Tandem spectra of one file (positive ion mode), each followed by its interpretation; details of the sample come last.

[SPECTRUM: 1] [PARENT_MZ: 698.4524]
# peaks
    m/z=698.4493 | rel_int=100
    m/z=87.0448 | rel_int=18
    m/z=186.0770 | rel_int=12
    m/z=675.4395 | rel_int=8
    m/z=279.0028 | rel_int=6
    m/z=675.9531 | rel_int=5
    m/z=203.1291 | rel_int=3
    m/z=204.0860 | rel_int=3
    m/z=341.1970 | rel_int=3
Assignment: Likely siloxane background ion. This scan alone may not settle the call. Observed at 579 s.

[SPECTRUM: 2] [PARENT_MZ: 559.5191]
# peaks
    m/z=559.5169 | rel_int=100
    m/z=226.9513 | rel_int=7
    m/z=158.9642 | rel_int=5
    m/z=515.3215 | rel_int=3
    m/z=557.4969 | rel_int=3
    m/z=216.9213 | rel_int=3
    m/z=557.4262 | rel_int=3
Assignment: Likely inorganic or metal-containing ion. Observed at 694 s.

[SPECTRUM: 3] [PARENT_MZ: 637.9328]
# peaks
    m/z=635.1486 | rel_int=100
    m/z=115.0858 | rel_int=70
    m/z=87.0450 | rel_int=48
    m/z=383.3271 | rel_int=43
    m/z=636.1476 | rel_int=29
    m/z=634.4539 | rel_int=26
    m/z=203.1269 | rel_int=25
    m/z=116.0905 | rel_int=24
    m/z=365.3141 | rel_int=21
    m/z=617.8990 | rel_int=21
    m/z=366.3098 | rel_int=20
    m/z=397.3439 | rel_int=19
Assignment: By mass alone: 115.0858 C5H11N2O+, 87.0450 C4H7O2+. Observed at 563 s.

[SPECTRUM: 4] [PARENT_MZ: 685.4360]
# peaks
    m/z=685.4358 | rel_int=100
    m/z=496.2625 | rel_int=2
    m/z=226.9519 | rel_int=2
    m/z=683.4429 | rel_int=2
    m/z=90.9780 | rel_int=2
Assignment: Tentative composition C42H63NaO4P+. Another ion of the same compound would help confirm this. Observed at 695 s.

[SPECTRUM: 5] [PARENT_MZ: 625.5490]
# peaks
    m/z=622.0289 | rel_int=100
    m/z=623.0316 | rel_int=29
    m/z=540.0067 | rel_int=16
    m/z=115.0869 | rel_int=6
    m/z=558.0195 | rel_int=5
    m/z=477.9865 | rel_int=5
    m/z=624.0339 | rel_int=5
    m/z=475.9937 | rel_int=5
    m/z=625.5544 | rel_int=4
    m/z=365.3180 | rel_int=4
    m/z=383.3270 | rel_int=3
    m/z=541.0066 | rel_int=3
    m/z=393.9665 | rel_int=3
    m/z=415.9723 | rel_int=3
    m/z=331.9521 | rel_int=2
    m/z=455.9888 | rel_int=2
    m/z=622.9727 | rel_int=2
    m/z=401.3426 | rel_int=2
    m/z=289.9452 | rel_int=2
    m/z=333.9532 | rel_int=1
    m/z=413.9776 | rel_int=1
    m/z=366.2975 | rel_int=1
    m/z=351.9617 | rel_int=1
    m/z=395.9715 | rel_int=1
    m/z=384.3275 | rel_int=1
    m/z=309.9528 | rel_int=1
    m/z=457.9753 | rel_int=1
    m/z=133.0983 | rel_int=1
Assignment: The ion is C37H73N2O5+. Some main peaks are unassigned, so the spectrum may be mixed. Observed at 537 s.

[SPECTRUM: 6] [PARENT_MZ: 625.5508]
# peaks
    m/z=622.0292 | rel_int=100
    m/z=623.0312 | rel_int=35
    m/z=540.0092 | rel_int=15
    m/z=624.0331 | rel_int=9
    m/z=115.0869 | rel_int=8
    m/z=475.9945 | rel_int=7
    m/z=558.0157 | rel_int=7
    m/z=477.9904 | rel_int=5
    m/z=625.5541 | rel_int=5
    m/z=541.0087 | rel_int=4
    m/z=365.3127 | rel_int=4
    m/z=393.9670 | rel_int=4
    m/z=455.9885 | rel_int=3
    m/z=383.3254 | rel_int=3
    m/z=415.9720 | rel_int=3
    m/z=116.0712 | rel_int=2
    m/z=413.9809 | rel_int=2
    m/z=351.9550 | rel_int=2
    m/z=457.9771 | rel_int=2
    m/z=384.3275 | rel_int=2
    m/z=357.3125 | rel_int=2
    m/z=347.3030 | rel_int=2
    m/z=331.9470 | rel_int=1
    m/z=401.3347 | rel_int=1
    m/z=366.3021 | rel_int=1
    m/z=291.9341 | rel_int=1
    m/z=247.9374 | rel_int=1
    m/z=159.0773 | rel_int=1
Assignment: The ion is C37H73N2O5+. Some main peaks are unassigned, so the spectrum may be mixed. Observed at 539 s.

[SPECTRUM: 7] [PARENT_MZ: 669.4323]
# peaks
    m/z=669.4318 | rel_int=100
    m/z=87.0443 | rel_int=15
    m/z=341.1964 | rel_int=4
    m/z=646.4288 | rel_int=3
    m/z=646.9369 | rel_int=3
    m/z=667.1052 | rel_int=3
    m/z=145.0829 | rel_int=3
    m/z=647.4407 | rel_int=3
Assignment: Tentative composition C40H61O8+. This scan alone may not settle the call. Observed at 573 s.
Candidates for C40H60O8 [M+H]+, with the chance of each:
  C=C(C)C(=O)OC(COCC(CC)CCCC)COc1ccc2c(OCC(COCC(CC)CCCC)OC(=O)C(=C)C)cccc2c1 (6%)
  C=C(C)C(=O)OC(COCC(CC)CCCC)COc1ccc2cc(OCC(COCC(CC)CCCC)OC(=O)C(=C)C)ccc2c1 (4%)
  C=C(C)C(=O)OC(COCC(CC)CCCC)COc1ccc2ccc(OCC(COCC(CC)CCCC)OC(=O)C(=C)C)cc2c1 (4%)
  other (86%)
Peaks:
  669.4318 precursor
  341.1964 C18H29O6+
  87.0443 C4H7O2+

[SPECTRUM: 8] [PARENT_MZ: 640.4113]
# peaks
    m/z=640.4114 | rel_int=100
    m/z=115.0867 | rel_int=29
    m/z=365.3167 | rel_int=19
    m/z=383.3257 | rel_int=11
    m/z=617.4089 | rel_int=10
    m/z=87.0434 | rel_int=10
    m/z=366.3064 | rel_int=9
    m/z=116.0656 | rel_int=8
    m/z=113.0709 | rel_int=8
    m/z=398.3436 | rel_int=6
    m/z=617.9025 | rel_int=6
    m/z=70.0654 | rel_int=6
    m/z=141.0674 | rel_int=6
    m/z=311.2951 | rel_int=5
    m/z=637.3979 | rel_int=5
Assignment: By mass alone: 115.0867 C5H11N2O+, 113.0709 C5H9N2O+, 87.0434 C4H7O2+, 70.0654 C4H8N+. Possible markers: 70.0654 (proline immonium). Observed at 566 s.

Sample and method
Organism or sample type: Mus musculus
Acquired on: maXis
Preparation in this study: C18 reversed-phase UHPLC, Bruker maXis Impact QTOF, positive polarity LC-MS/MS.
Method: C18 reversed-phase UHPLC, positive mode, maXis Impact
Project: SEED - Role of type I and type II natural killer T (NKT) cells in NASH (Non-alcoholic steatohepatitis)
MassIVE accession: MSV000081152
